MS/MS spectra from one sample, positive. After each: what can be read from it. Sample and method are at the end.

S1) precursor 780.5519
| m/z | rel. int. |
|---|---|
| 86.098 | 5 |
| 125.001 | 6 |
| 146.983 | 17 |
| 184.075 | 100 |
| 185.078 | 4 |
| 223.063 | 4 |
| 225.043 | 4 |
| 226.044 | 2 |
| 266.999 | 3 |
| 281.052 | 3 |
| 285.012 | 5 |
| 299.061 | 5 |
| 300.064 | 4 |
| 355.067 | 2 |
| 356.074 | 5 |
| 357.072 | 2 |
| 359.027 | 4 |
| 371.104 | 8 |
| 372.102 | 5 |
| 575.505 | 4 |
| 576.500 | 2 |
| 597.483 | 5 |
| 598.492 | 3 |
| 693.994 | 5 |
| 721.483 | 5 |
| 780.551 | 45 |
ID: The ion is C44H79NO8P+. tR 13.0 min.

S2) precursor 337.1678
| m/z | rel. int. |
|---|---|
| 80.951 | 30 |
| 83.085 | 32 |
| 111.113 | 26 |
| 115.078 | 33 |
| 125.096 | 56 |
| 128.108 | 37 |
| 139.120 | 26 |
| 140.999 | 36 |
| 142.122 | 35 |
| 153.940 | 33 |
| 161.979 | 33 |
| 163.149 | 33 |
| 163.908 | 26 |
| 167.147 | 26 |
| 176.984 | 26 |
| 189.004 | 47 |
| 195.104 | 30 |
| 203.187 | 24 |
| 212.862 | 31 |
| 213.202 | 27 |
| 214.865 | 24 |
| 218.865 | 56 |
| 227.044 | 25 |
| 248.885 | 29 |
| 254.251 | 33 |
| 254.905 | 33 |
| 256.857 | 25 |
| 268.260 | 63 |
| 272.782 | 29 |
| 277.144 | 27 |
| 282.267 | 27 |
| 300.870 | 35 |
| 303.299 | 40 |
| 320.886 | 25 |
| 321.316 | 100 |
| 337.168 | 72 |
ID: No annotation. tR 13.1 min.

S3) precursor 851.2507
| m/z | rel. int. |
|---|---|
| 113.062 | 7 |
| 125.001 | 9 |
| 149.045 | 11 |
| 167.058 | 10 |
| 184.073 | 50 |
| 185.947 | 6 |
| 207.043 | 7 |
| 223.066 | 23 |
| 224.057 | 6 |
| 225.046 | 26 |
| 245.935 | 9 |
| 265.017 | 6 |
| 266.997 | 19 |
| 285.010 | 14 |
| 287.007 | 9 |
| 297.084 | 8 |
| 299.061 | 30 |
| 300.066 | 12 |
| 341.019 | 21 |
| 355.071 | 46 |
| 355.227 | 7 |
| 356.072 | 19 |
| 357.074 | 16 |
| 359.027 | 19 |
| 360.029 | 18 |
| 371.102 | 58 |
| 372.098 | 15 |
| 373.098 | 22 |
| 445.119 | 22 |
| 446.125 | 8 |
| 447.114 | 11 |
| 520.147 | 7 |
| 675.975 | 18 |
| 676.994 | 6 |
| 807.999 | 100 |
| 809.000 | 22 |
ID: Likely siloxane background ion. (p = 0.95). tR 12.7 min.

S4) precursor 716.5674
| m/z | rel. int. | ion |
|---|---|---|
| 111.116 | 8 | C8H15+ |
| 116.079 | 4 |  |
| 119.081 | 4 |  |
| 121.068 | 4 |  |
| 147.113 | 4 |  |
| 178.120 | 5 |  |
| 179.119 | 4 |  |
| 184.073 | 20 | C9H12O4+• |
| 197.077 | 4 |  |
| 211.011 | 6 |  |
| 247.244 | 6 |  |
| 252.271 | 15 |  |
| 253.273 | 12 |  |
| 264.268 | 100 | C18H34N+ |
| 265.273 | 39 |  |
| 266.290 | 8 |  |
| 282.282 | 9 |  |
| 283.284 | 10 |  |
| 329.158 | 5 | C16H25O7+ |
| 347.187 | 5 |  |
| 359.256 | 4 |  |
| 471.177 | 4 |  |
| 475.307 | 4 |  |
| 507.523 | 4 |  |
| 518.493 | 23 | C34H64NO2+ |
| 519.484 | 13 |  |
| 520.530 | 4 |  |
| 521.527 | 5 | C35H69O2+ |
| 526.315 | 4 |  |
| 536.503 | 33 | C34H66NO3+ |
| 537.522 | 11 | C35H69O3+ |
| 582.314 | 4 |  |
| 698.555 | 50 | C40H76NO8+ |
| 699.562 | 35 |  |
| 700.553 | 9 |  |
| 714.430 | 5 |  |
ID: C40H78NO9+; most likely C40H77NO9 as [M+H]+. No structure assigned. Likely class: Sphingolipids. (p = 0.94). tR 12.5 min.

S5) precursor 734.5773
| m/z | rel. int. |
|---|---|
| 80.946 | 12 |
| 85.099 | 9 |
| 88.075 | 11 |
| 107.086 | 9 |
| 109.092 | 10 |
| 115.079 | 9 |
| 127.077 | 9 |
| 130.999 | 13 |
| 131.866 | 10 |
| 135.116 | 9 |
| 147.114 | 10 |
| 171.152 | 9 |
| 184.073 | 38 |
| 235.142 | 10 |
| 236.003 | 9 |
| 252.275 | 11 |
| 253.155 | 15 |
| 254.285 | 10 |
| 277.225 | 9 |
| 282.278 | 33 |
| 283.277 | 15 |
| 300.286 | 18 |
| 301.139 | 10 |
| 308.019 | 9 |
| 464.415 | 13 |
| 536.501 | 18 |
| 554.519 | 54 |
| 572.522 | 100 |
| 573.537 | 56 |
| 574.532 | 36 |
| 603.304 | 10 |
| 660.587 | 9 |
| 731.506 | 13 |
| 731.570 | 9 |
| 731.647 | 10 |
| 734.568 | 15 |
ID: Precursor loses C6H10O5 to 572.522. tR 12.1 min.

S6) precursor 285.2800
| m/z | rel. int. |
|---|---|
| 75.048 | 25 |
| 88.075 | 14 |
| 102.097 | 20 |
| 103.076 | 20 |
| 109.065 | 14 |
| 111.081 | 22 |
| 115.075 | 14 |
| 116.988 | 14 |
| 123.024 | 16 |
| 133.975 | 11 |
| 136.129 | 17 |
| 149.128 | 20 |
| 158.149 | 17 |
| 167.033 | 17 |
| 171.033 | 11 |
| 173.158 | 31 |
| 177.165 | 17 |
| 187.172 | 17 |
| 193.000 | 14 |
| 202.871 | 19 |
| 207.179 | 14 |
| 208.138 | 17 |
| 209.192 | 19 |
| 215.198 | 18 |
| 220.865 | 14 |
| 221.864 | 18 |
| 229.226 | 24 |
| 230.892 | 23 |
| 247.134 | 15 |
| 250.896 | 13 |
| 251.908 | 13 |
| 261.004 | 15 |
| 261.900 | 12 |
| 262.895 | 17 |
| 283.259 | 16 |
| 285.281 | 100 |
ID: Unknown. tR 11.6 min.

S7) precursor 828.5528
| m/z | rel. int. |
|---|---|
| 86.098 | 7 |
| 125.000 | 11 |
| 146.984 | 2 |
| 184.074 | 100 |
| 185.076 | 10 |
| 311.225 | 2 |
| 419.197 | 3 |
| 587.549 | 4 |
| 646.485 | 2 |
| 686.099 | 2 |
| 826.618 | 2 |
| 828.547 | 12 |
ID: Ion formula probably C48H79NO8P+. A better scan would help confirm this. tR 12.3 min.

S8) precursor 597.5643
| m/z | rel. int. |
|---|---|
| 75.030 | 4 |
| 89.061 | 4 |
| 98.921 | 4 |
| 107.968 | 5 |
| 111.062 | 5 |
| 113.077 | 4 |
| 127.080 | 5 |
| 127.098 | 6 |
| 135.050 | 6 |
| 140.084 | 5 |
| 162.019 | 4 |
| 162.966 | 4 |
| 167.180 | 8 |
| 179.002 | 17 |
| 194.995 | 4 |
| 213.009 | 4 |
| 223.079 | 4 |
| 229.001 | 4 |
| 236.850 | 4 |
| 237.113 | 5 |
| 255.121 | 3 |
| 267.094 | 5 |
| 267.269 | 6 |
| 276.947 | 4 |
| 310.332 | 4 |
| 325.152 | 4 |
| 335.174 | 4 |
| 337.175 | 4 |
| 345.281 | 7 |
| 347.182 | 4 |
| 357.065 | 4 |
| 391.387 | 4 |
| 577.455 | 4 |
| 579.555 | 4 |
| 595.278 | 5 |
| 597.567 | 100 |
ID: Precursor loses H2O to 579.555. tR 11.6 min.

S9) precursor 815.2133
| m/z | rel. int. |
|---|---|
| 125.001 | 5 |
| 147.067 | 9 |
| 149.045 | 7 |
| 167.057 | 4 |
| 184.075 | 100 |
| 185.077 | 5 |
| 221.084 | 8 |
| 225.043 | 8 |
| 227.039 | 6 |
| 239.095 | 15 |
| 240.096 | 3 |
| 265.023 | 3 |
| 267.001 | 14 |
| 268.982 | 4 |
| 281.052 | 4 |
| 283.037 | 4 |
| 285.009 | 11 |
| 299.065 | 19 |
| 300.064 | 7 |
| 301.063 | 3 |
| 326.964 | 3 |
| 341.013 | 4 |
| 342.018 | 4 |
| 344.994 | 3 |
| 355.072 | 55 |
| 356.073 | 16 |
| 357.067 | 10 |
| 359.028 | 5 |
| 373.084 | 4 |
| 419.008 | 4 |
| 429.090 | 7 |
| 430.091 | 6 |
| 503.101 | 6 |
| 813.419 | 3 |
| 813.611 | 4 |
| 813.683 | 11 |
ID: Likely siloxane background ion. A better scan would help confirm this. (p = 0.93). tR 12.7 min.

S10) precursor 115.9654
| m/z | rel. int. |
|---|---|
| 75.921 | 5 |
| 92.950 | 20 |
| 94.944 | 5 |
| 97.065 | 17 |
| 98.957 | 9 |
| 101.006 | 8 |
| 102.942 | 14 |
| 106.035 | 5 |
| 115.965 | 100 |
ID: Likely inorganic or metal-containing ion. (p = 0.65). tR 12.5 min.

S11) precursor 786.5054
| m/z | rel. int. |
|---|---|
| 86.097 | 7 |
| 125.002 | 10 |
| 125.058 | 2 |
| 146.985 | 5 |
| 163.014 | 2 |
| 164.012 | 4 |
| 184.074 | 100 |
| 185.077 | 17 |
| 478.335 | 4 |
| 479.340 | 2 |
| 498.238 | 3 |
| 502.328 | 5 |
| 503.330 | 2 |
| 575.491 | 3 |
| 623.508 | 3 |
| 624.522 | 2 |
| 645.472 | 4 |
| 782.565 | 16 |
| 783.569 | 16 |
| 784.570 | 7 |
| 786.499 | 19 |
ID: The ion is C43H74NNaO8P+. This ion alone may not settle the call. tR 13.1 min.

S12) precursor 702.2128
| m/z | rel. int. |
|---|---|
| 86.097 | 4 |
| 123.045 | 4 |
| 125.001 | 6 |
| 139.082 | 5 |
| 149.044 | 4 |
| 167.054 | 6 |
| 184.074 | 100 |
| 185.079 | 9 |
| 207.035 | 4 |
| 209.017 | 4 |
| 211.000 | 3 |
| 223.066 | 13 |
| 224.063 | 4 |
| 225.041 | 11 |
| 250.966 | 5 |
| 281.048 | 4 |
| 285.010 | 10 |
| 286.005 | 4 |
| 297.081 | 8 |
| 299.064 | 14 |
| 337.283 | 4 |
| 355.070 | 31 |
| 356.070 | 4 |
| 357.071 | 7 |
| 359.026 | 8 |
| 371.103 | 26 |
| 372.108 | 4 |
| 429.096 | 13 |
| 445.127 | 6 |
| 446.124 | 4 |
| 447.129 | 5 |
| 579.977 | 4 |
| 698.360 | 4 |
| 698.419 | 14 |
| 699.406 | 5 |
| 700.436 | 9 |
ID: Likely siloxane background ion. A better scan would help confirm this. (p = 0.93). tR 12.4 min.

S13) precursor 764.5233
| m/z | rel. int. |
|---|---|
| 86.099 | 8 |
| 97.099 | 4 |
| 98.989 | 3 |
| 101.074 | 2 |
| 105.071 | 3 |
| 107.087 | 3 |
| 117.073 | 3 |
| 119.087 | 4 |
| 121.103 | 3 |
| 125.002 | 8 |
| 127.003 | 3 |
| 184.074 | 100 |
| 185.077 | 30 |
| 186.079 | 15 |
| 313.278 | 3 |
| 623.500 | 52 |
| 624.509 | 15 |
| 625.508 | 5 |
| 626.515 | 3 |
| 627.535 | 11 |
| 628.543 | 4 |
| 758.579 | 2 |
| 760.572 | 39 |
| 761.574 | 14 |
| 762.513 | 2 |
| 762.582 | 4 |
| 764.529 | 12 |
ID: The ion is C43H75NO8P+. tR 13.1 min.

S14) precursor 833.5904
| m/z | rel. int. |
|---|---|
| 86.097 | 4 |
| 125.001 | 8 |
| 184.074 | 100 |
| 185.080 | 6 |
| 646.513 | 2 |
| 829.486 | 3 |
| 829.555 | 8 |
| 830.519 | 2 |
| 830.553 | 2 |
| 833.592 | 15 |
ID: Probably PC 40:7, C48H82NO8P, as [M+H]+. What was isolated is the M+1 isotope of that ion. (p = 0.81). tR 11.9 min.

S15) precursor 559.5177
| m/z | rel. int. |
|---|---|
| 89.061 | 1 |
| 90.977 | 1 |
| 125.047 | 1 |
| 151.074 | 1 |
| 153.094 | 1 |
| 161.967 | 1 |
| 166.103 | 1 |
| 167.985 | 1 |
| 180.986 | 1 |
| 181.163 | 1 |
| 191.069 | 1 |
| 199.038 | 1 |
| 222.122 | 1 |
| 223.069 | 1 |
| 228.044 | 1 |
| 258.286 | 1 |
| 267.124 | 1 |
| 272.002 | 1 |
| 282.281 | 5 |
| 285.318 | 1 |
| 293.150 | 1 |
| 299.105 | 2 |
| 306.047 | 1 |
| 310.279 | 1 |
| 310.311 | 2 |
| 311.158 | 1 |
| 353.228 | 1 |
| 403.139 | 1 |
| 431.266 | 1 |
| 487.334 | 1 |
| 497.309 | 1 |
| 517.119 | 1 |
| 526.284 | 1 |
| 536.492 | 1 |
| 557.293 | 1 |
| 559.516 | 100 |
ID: The ion is C34H68N2NaO2+. This ion alone may not settle the call. tR 12.4 min.

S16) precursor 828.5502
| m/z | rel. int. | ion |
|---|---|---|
| 86.098 | 21 |  |
| 105.070 | 4 | C8H9+ |
| 124.999 | 4 |  |
| 127.057 | 5 |  |
| 137.005 | 4 |  |
| 146.982 | 26 | C2H5NaO4P+ |
| 169.083 | 5 | C7H14NaO3+ |
| 183.064 | 6 |  |
| 184.074 | 57 |  |
| 185.079 | 12 |  |
| 208.922 | 5 |  |
| 361.099 | 5 |  |
| 382.919 | 6 |  |
| 390.187 | 5 |  |
| 392.208 | 6 |  |
| 396.219 | 4 |  |
| 398.145 | 4 |  |
| 419.257 | 4 |  |
| 478.329 | 5 |  |
| 550.349 | 8 |  |
| 577.148 | 5 |  |
| 599.424 | 9 | C37H60O4P+ |
| 623.508 | 7 |  |
| 624.346 | 6 |  |
| 645.486 | 17 |  |
| 646.484 | 6 |  |
| 647.191 | 5 |  |
| 647.456 | 4 | C40H65NaO3P+ |
| 769.478 | 18 | C43H71NaO8P+ |
| 770.477 | 6 | C42H70NNaO8P+ |
| 771.482 | 4 |  |
| 775.334 | 6 |  |
| 804.008 | 5 |  |
| 826.029 | 4 |  |
| 826.633 | 4 |  |
| 828.553 | 100 | C46H80NNaO8P+ (precursor) |
ID: Ion formula probably C46H80NNaO8P+. Likely class: Glycerophospholipids. (p = 0.75). tR 11.7 min.

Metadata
Organism or sample type: Mus musculus
Mass spectrometer: maXis 4G
Preparation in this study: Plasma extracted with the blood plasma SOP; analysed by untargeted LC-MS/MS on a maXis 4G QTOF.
This injection: group: germ-free mouse
Title: Nobel twin study blood plasma
